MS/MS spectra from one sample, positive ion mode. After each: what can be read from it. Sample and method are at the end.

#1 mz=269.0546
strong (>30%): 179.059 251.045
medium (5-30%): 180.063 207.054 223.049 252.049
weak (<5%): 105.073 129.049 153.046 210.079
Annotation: [M+H]+ of C14H8N2O4, probably Phenazine-1,6-dicarboxylic acid, O=C(O)c1cccc2nc3c(C(=O)O)cccc3nc12. Elutes at 222 s.
Ranked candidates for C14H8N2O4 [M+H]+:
  Phenazine-1,6-dicarboxylic acid, O=C(O)c1cccc2nc3c(C(=O)O)cccc3nc12 (0.78)
  other (0.22)
Peak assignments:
  223.049: C13H7N2O2+ (loss of CH2O2)
  207.054: C13H7N2O+ (loss of CH2O3)
  179.059: C12H7N2+ (loss of C2H2O4)

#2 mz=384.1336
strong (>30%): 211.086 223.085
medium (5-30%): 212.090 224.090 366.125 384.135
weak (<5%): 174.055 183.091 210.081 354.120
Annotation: Ion formula probably C23H18N3O3+. A better scan would help confirm this. Elutes at 225 s.
Peak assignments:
  384.135: C23H18N3O3+ (precursor)
  223.085: C14H11N2O+ (loss of C9H7NO2)
  211.086: C13H11N2O+ (loss of C10H7NO2)

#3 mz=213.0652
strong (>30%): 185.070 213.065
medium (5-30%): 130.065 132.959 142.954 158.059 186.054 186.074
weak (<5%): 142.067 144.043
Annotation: [M+H]+ of C12H8N2O2, probably 2-Amino-3H-phenoxazin-3-one, Nc1cc2nc3ccccc3oc-2cc1=O. Elutes at 249 s.
Ranked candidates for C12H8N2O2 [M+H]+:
  2-Amino-3H-phenoxazin-3-one, Nc1cc2nc3ccccc3oc-2cc1=O (0.87)
  other (0.13)
Peak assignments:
  213.065: C12H9N2O2+ (precursor)
  186.054: C11H8NO2+ (loss of HCN)
  185.070: C11H9N2O+ (loss of CO)
  158.059: C10H8NO+ (loss of C2HNO)
  144.043: C9H6NO+ (loss of C3H3NO)
  130.065: C9H8N+ (loss of C3HNO2)

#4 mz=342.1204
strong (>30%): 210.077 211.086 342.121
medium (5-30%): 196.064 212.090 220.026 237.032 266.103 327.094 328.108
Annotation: Precursor loses C5H8O4 to 210.077, C6H10O4 to 196.064. No confident formula. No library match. Elutes at 258 s.

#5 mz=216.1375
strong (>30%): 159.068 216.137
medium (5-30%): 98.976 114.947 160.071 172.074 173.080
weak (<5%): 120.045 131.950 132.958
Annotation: The ion is C14H18NO+. A better scan would help confirm this. Elutes at 261 s.

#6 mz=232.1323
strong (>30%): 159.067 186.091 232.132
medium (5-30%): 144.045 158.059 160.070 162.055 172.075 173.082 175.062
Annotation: Tentatively 1-hydroxy-2-pentylquinolin-4-one, CCCCCc1cc(=O)c2ccccc2n1O (C14H17NO2, [M+H]+). Likely class: Quinolines and derivatives. Elutes at 268 s.
Ranked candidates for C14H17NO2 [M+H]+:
  1-hydroxy-2-pentylquinolin-4-one, CCCCCc1cc(=O)c2ccccc2n1O (0.59)
  other (0.41)
Peak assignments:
  232.132: C14H18NO2+ (precursor)
  186.091: C12H12NO+ (loss of C2H6O)
  172.075: C11H10NO+ (loss of C3H8O)
  162.055: C9H8NO2+ (loss of C5H10)
  159.067: C10H9NO+•
  158.059: C10H8NO+ (loss of C4H10O)
  144.045: C9H6NO+ (loss of C5H12O)

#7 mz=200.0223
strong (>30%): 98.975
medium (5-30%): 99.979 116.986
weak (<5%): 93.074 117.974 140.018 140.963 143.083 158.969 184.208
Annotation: Reads as inorganic or metal-containing ion. Elutes at 275 s.

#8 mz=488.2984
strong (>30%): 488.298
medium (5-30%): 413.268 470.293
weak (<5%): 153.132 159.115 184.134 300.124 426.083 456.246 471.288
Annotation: The ion is C26H43NNaO6+. A better scan would help confirm this. Elutes at 278 s.

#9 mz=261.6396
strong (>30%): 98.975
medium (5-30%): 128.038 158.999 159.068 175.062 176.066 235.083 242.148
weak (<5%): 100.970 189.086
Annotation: Reads as inorganic or metal-containing ion. A better scan would help confirm this. Elutes at 280 s.

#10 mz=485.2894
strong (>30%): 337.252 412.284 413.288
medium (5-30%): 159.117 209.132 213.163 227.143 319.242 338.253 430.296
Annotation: Low-mass fragments fit 159.117 C12H15+. No confident formula. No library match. Elutes at 282 s.

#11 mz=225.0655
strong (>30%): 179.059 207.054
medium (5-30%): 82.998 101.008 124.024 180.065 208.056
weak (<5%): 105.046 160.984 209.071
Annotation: Tentatively phenazine-1-carboxylic acid, O=C(O)c1cccc2nc3ccccc3nc12 or a related isomer (C13H8N2O2, [M+H]+). A better scan would help confirm this. Elutes at 288 s.
Ranked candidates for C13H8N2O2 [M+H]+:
  phenazine-1-carboxylic acid, O=C(O)c1cccc2nc3ccccc3nc12 (0.45)
  other (0.55)
Peak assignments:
  207.054: C13H7N2O+ (loss of H2O)
  179.059: C12H7N2+ (loss of CH2O2)

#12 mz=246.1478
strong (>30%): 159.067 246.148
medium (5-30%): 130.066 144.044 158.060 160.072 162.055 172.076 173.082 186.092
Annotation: Ion formula probably C15H20NO2+. A better scan would help confirm this. Elutes at 294 s.
Ranked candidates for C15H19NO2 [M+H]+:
  2-(4-ethoxybutyl)-1H-quinolin-4-one, CCOCCCCc1cc(=O)c2ccccc2[nH]1 (0.10)
  2-hexyl-1-hydroxyquinolin-4-one, CCCCCCc1cc(=O)c2ccccc2n1O (0.09)
  other (0.81)
Peak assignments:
  246.148: C15H20NO2+ (precursor)
  172.076: C11H10NO+ (loss of C4H10O)
  159.067: C10H9NO+•
  158.060: C10H8NO+ (loss of C5H12O)
  144.044: C9H6NO+ (loss of C6H14O)
  130.066: C9H8N+ (loss of C6H12O2)

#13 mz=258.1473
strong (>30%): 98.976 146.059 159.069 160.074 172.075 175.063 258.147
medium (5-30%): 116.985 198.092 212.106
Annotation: Ion formula probably C16H20NO2+. A better scan would help confirm this. Elutes at 295 s.

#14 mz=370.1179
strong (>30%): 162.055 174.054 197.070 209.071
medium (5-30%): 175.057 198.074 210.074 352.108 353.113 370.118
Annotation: Precursor loses H2O to 352.108. No confident formula. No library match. Elutes at 296 s.

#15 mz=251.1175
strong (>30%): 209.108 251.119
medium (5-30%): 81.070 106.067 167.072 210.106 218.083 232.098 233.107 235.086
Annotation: Ion formula probably C16H15N2O+. Elutes at 299 s.

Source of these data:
Organism: Pseudomonas aeruginosa
Acquired on: impact
Preparation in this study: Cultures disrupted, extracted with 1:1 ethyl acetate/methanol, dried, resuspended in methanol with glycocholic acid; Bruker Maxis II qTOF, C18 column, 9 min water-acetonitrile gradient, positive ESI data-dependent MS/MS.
Time: 72 h
Medium: SDSU artificial sputum medium
Strain: PAO1
Setting: static 24-well plate, 37 C
Porcine gastric mucin % w/v: 2
Dataset: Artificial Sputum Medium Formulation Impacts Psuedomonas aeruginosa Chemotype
Keywords: artificial sputum medium, ASM, Biofilm
MassIVE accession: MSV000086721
